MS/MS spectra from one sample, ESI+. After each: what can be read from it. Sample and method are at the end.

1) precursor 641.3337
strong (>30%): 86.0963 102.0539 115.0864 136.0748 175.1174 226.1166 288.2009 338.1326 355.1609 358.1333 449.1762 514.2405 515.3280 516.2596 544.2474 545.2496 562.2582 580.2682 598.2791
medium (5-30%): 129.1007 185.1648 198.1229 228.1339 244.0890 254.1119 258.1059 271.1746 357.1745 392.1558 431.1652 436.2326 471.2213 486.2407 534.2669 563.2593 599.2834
Small ions: 115.0864 C5H11N2O+, 102.0539 C4H8NO2+, 86.0963 C5H12N+. Observed at 3.6 min.

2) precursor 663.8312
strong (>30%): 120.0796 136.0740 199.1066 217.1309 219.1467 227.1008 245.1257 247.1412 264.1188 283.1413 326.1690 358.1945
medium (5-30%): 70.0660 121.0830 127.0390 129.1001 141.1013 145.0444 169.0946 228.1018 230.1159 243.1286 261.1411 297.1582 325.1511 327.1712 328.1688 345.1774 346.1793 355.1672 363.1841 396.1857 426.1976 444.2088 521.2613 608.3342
Small ions: 70.0660 C4H8N+. Observed at 3.7 min.

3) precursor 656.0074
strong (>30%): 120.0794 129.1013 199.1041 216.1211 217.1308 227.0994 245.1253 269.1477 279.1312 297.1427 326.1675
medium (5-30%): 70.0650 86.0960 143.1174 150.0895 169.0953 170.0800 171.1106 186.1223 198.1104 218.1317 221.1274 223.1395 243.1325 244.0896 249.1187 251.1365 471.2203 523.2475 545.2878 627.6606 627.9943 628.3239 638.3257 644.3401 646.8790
Small ions: 86.0960 C5H12N+, 70.0650 C4H8N+. Observed at 3.7 min.

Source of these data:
Organism or sample type: Mus musculus
MS platform: impact
This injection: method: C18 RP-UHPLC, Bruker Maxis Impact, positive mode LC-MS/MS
